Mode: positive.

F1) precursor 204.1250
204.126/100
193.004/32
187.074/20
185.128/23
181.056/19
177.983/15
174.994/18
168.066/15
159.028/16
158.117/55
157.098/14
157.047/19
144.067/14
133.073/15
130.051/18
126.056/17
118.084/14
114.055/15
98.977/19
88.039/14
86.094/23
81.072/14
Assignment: Best ion formula, uncertain: C9H18NO4+. A better scan would help confirm this. tR 0.5 min.

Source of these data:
Source: Mus musculus
Acquired on: maXis
Preparation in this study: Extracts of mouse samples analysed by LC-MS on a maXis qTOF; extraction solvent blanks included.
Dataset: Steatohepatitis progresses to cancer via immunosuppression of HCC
Tags: HCC, NAFLD, NASH
